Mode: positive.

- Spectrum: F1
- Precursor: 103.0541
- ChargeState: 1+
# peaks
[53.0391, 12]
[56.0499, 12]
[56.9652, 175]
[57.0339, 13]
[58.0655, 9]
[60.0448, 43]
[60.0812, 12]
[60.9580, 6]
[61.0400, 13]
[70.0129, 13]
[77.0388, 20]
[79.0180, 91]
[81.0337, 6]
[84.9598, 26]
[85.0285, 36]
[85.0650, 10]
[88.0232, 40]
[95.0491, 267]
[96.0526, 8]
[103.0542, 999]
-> Composition C8H7+; not identified further. A better scan would help confirm this. RT 29 s.

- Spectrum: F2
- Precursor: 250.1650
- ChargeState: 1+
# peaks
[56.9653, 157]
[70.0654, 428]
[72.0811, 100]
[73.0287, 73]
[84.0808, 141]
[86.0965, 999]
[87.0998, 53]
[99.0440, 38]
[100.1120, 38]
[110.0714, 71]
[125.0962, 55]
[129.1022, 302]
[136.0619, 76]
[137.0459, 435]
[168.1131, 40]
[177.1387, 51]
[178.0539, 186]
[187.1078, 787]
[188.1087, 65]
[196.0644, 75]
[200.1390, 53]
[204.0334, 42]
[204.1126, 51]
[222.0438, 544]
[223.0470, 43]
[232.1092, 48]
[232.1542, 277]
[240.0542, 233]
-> Tentative composition C11H24NO5+. A better scan would help confirm this. RT 29 s.

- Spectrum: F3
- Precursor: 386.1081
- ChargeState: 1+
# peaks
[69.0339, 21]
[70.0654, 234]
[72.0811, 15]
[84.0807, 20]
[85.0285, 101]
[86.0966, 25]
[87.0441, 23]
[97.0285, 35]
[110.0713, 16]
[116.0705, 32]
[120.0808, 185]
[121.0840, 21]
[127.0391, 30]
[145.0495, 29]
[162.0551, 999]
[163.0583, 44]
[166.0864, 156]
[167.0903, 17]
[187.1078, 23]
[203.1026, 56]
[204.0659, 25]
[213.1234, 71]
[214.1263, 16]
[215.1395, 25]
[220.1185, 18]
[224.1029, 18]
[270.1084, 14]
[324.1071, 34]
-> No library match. No formula scored well. By mass alone: 166.0864 C9H12NO2+, 120.0808 C8H10N+, 85.0285 C4H5O2+, 70.0654 C4H8N+. Possible markers: 120.0808 (phenylalanine immonium), 70.0654 (proline immonium). RT 29 s.

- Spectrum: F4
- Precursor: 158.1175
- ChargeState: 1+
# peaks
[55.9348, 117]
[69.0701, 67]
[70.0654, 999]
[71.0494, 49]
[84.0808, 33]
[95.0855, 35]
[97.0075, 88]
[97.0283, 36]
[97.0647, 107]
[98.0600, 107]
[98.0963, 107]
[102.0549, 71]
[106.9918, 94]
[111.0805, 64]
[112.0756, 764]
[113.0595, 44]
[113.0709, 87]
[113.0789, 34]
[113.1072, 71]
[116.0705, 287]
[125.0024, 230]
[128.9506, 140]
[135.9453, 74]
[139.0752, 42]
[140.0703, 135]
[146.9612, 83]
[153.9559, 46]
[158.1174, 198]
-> Likely formula C8H15NO2 ([M+H]+, ion C8H16NO2+). RT 30 s.
Annotated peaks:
m/z 69.0701 C5H9+ (loss of C3H7NO2)
m/z 70.0654 C4H8N+ (loss of C4H8O2)
m/z 71.0494 C4H7O+ (loss of C4H9NO)
m/z 97.0647 C6H9O+ (loss of C2H7NO)
m/z 98.0600 C5H8NO+ (loss of C3H8O)
m/z 98.0963 C6H12N+ (loss of C2H4O2)
m/z 102.0549 C4H8NO2+ (loss of C4H8)
m/z 111.0805 C7H11O+ (loss of CH5NO)
m/z 112.0756 C6H10NO+ (loss of C2H6O)
m/z 113.0595 C6H9O2+ (loss of C2H7N)
m/z 116.0705 C5H10NO2+ (loss of C3H6)
m/z 158.1174 precursor

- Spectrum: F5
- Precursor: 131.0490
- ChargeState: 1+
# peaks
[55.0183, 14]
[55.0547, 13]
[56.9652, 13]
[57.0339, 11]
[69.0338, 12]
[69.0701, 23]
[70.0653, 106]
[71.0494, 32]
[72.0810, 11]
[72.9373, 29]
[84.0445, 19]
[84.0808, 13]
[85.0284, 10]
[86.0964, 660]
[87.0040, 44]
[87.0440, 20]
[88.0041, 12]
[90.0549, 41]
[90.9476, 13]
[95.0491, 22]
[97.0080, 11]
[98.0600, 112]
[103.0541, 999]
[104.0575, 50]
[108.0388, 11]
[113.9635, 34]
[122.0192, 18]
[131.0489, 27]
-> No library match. No formula scored well. Neutral losses: CO to 103.0541. By mass alone: 103.0541 C8H7+, 70.0653 C4H8N+. RT 30 s.

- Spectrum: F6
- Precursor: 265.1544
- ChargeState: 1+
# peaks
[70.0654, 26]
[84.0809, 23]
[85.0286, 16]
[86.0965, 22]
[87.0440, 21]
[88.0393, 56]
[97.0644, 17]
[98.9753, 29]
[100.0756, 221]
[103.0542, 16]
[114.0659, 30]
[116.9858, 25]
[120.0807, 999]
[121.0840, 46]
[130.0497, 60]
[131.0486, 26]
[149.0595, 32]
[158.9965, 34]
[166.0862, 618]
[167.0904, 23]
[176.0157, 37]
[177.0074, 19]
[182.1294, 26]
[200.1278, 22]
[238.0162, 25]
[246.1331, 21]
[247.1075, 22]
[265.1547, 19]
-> Tentatively 2-(5-aminopentanoylamino)-3-phenylpropanoic acid, NCCCCC(=O)NC(Cc1ccccc1)C(=O)O or a related isomer (C14H20N2O3, [M+H]+). Class: Carboxylic acids and derivatives. RT 31 s.
Annotated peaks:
m/z 88.0393 C3H6NO2+
m/z 100.0756 C5H10NO+
m/z 120.0807 C8H10N+
m/z 130.0497 C5H8NO3+
m/z 166.0862 C9H12NO2+ (loss of C5H9NO)
m/z 265.1547 precursor
Structure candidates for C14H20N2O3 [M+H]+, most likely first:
2-(5-aminopentanoylamino)-3-phenylpropanoic acid, NCCCCC(=O)NC(Cc1ccccc1)C(=O)O: 24%
2-(4-aminopentanoylamino)-3-phenylpropanoic acid, CC(N)CCC(=O)NC(Cc1ccccc1)C(=O)O: 11%
2-[(4-amino-2-methylbutanoyl)amino]-3-phenylpropanoic acid, CC(CCN)C(=O)NC(Cc1ccccc1)C(=O)O: 4%
something else: 61%

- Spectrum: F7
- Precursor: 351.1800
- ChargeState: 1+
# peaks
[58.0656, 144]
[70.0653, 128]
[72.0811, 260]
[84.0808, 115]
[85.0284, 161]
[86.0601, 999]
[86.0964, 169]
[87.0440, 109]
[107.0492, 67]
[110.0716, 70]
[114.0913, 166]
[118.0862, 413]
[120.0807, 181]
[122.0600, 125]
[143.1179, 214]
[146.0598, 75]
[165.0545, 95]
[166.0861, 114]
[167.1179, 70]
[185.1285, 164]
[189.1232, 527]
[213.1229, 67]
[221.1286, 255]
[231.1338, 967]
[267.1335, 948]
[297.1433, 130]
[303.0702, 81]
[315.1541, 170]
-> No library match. No formula scored well. By mass alone: 167.1179 C9H15N2O+, 143.1179 C7H15N2O+, 122.0600 C7H8NO+, 120.0807 C8H10N+, 118.0862 C5H12NO2+, 114.0913 C6H12NO+, 110.0716 C5H8N3+, 107.0492 C7H7O+, 87.0440 C4H7O2+, 86.0964 C5H12N+, 86.0601 C4H8NO+, 85.0284 C4H5O2+, 84.0808 C5H10N+, 72.0811 C4H10N+, 70.0653 C4H8N+, 58.0656 C3H8N+. Possible markers: 120.0807 (phenylalanine immonium), 86.0964 (leucine or isoleucine immonium). RT 32 s.

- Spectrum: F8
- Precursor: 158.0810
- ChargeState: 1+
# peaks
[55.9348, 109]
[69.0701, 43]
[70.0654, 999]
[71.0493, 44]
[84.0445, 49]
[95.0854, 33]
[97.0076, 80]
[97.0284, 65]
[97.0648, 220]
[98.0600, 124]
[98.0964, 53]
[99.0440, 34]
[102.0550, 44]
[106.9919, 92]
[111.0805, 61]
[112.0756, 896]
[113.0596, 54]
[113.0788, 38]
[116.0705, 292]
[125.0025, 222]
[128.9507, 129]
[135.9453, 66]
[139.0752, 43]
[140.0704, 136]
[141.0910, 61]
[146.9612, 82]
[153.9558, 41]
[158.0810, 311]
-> [M+H]+ of C7H11NO3; best candidate, uncertain: N-acetylproline, CC(=O)N1CCCC1C(=O)O. RT 33 s.
Annotated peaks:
m/z 69.0701 C5H9+ (loss of C2H3NO3)
m/z 70.0654 C4H8N+ (loss of C3H4O3)
m/z 71.0493 C4H7O+ (loss of C3H5NO2)
m/z 84.0445 C4H6NO+ (loss of C3H6O2)
m/z 97.0284 C5H5O2+ (loss of C2H7NO)
m/z 97.0648 C6H9O+ (loss of CH3NO2)
m/z 98.0600 C5H8NO+ (loss of C2H4O2)
m/z 102.0550 C4H8NO2+ (loss of C3H4O)
m/z 112.0756 C6H10NO+ (loss of CH2O2)
m/z 113.0596 C6H9O2+ (loss of CH3NO)
m/z 116.0705 C5H10NO2+ (loss of C2H2O)
m/z 140.0704 C7H10NO2+ (loss of H2O)
m/z 158.0810 precursor
Structure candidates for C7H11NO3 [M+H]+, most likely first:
N-acetylproline, CC(=O)N1CCCC1C(=O)O: 69%
something else: 31%

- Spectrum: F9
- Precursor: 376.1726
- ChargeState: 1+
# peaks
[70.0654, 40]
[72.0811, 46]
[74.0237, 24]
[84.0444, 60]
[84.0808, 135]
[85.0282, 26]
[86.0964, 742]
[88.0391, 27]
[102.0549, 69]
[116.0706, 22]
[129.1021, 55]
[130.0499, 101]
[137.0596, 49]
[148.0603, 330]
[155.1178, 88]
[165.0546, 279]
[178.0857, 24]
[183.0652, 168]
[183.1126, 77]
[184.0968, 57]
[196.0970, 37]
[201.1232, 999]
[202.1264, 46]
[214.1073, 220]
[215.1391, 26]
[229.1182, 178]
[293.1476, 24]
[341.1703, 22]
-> Tentatively Asp-Leu-Glu, CC(C)CC(NC(=O)C(N)CC(=O)O)C(=O)NC(CCC(=O)O)C(=O)O or a related isomer (C15H25N3O8, [M+H]+). RT 33 s.
Annotated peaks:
m/z 72.0811 C4H10N+
m/z 84.0444 C4H6NO+
m/z 84.0808 C5H10N+
m/z 86.0964 C5H12N+
m/z 102.0549 C4H8NO2+
m/z 129.1021 C6H13N2O+
m/z 130.0499 C5H8NO3+
m/z 137.0596 C8H9O2+
m/z 148.0603 C5H10NO4+
m/z 155.1178 C8H15N2O+
m/z 165.0546 C9H9O3+
m/z 183.0652 C9H11O4+
m/z 183.1126 C9H15N2O2+
m/z 184.0968 C9H14NO3+
m/z 201.1232 C9H17N2O3+
m/z 214.1073 C10H16NO4+
m/z 229.1182 C10H17N2O4+
Structure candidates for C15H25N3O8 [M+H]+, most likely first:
Asp-Ile-Glu, CCC(C)C(NC(=O)C(N)CC(=O)O)C(=O)NC(CCC(=O)O)C(=O)O: 11%
Asp-Leu-Glu, CC(C)CC(NC(=O)C(N)CC(=O)O)C(=O)NC(CCC(=O)O)C(=O)O: 9%
CC(C)CC(NC(=O)CC(N)C(=O)O)C(=O)NC(CCC(=O)O)C(=O)O (in silico): 4%
something else: 76%

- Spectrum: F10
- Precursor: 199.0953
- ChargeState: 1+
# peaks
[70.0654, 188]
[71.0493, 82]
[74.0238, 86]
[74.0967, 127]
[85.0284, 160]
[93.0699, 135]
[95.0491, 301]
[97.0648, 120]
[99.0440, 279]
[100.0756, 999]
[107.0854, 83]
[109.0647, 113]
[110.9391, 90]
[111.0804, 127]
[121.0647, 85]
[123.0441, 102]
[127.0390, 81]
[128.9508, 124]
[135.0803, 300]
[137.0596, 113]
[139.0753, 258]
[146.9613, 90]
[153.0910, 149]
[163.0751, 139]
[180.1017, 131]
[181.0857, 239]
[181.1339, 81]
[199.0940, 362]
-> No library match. No formula scored well. Neutral losses: H2O to 181.0857, CH2O2 to 153.0910, C2H4O2 to 139.0753, CH2O2 + H2O to 135.0803. By mass alone: 135.0803 C9H11O+, 127.0390 C6H7O3+, 123.0441 C7H7O2+, 121.0647 C8H9O+, 111.0804 C7H11O+, 109.0647 C7H9O+, 107.0854 C8H11+, 99.0440 C5H7O2+, 97.0648 C6H9O+, 95.0491 C6H7O+, 93.0699 C7H9+, 85.0284 C4H5O2+, 71.0493 C4H7O+, 70.0654 C4H8N+. Possible markers: 70.0654 (proline immonium). RT 33 s.

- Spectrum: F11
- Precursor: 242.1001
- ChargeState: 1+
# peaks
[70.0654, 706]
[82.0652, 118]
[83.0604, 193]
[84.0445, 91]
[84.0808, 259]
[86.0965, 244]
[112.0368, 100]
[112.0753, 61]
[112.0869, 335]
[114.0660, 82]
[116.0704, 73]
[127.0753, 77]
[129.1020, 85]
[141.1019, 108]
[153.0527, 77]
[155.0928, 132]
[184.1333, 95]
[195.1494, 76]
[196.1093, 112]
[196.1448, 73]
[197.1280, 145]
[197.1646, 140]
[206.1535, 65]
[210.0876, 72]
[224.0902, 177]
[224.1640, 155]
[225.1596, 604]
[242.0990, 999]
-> Composition C9H17NNaO5+; not identified further. A better scan would help confirm this. RT 34 s.

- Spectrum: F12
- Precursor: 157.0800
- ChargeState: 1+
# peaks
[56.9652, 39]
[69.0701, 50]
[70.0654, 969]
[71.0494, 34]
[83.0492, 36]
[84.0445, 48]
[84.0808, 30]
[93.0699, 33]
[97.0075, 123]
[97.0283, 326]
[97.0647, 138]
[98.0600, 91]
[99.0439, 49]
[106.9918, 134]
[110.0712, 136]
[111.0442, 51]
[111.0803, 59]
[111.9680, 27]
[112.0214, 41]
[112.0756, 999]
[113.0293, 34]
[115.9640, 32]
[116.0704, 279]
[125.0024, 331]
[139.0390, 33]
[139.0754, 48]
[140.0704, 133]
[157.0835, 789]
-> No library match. No formula scored well. By mass alone: 70.0654 C4H8N+, 69.0701 C5H9+. Possible markers: 70.0654 (proline immonium). RT 35 s.

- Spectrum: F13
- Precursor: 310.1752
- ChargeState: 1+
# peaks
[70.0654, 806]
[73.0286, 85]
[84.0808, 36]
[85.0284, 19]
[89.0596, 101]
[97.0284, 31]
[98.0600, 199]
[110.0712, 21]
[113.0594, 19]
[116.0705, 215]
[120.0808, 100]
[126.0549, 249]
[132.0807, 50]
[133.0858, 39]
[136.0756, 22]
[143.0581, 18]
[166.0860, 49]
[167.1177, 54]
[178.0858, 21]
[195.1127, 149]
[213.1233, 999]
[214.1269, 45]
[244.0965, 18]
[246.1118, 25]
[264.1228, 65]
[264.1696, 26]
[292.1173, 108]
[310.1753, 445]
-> [M+H]+ of C15H23N3O4; probably Pro-Pro-Pro, O=C(O)C1CCCN1C(=O)C1CCCN1C(=O)C1CCCN1 or a near isomer. Class: Polypeptides. RT 35 s.
Annotated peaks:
m/z 70.0654 C4H8N+
m/z 73.0286 C3H5O2+
m/z 98.0600 C5H8NO+
m/z 116.0705 C5H10NO2+
m/z 120.0808 C8H10N+
m/z 126.0549 C6H8NO2+
m/z 132.0807 C9H10N+
m/z 166.0860 C9H12NO2+
m/z 167.1177 C9H15N2O+
m/z 195.1127 C10H15N2O2+
m/z 213.1233 C10H17N2O3+ (loss of C5H7NO)
m/z 264.1228 C14H18NO4+ (loss of CH6N2)
m/z 310.1753 precursor
Structure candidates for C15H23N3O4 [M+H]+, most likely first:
Pro-Pro-Pro, O=C(O)C1CCCN1C(=O)C1CCCN1C(=O)C1CCCN1: 76%
something else: 24%

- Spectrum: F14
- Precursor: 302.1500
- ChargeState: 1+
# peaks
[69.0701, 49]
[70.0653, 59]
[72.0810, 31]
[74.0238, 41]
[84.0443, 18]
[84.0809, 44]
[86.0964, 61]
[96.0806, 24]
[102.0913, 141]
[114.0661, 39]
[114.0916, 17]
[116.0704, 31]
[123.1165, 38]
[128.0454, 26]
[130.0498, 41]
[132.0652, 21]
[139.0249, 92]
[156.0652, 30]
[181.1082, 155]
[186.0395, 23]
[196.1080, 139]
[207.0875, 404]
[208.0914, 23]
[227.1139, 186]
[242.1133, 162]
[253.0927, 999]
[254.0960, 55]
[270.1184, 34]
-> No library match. No formula scored well. By mass alone: 102.0913 C5H12NO+, 86.0964 C5H12N+, 70.0653 C4H8N+. RT 37 s.

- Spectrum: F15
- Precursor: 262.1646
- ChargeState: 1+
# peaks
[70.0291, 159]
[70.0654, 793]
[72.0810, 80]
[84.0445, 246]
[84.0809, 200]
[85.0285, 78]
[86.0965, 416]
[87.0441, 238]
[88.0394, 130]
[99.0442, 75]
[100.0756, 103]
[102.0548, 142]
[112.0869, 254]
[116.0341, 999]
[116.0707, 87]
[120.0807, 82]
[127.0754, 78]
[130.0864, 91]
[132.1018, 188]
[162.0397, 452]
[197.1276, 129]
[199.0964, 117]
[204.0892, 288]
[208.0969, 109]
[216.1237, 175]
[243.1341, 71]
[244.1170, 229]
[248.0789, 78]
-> Composition C12H24NO5+; not identified further. A better scan would help confirm this. RT 40 s.
Annotated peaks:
m/z 85.0285 C4H5O2+
m/z 87.0441 C4H7O2+
m/z 99.0442 C5H7O2+
m/z 127.0754 C7H11O2+
m/z 162.0397 C5H8NO5+
m/z 199.0964 C10H15O4+ (loss of C2H9NO)
m/z 216.1237 C10H18NO4+ (loss of C2H6O)

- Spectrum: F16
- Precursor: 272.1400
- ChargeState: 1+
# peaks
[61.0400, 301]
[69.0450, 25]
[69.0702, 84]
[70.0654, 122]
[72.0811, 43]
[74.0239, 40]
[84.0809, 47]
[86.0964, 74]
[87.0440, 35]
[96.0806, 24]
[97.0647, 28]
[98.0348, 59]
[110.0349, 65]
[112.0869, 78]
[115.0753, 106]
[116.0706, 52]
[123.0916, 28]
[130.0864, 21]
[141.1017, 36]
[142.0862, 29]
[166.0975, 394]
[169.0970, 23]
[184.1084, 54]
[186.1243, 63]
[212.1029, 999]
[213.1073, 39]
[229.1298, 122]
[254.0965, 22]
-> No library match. No formula scored well. By mass alone: 166.0975 C8H12N3O+, 116.0706 C5H10NO2+, 115.0753 C6H11O2+, 112.0869 C5H10N3+, 110.0349 C4H4N3O+, 98.0348 C3H4N3O+, 86.0964 C5H12N+, 70.0654 C4H8N+, 69.0702 C5H9+. RT 40 s.

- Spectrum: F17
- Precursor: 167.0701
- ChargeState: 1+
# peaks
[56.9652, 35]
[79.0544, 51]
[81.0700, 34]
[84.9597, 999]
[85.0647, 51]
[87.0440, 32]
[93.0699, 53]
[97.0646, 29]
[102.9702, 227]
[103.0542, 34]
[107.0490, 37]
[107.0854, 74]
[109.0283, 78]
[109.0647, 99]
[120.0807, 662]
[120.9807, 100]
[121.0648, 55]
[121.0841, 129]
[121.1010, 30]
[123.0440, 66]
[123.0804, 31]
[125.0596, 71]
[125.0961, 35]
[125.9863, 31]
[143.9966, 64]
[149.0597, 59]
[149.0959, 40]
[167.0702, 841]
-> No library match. No formula scored well. By mass alone: 125.0596 C7H9O2+, 123.0440 C7H7O2+, 121.0648 C8H9O+, 109.0647 C7H9O+, 109.0283 C6H5O2+, 107.0854 C8H11+, 93.0699 C7H9+, 85.0647 C5H9O+, 79.0544 C6H7+. RT 41 s.

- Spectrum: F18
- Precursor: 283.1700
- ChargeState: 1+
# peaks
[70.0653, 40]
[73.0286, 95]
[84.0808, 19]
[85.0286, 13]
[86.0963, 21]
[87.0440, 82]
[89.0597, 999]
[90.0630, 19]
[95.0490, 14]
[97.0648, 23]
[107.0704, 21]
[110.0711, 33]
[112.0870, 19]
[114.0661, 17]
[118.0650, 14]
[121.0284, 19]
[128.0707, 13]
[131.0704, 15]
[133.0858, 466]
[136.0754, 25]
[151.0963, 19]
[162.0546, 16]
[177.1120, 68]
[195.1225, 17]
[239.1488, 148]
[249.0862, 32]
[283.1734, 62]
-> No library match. No formula scored well. By mass alone: 133.0858 C6H13O3+, 89.0597 C4H9O2+, 87.0440 C4H7O2+, 73.0286 C3H5O2+. Possible markers: 133.0858 (polyethylene glycol unit), 89.0597 (polyethylene glycol unit). RT 42 s.

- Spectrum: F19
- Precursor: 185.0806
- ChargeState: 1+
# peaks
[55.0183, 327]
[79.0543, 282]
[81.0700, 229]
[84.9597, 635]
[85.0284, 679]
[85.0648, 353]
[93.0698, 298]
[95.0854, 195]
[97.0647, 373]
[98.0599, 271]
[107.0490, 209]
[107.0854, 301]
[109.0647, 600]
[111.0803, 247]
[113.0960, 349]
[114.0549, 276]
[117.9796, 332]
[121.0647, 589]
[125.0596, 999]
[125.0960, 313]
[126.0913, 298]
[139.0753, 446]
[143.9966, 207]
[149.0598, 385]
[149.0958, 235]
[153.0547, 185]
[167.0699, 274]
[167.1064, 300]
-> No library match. No formula scored well. Neutral losses: 2 H2O to 149.0598, CH2O2 to 139.0753, C2H4O2 to 125.0596, CH2O2 + H2O to 121.0647. By mass alone: 153.0547 C8H9O3+, 125.0960 C8H13O+, 125.0596 C7H9O2+, 121.0647 C8H9O+, 114.0549 C5H8NO2+, 113.0960 C7H13O+, 111.0803 C7H11O+, 109.0647 C7H9O+, 107.0854 C8H11+, 107.0490 C7H7O+, 97.0647 C6H9O+, 95.0854 C7H11+, 93.0698 C7H9+, 85.0648 C5H9O+, 85.0284 C4H5O2+, 81.0700 C6H9+, 79.0543 C6H7+, 55.0183 C3H3O+. RT 42 s.

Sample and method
Source given for the study: environmental samples
Instrument: Q Exactive
Preparation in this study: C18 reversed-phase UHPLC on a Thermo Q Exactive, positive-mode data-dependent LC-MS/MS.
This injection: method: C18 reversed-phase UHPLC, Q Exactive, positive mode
Project: EMP 500 Metabolomics
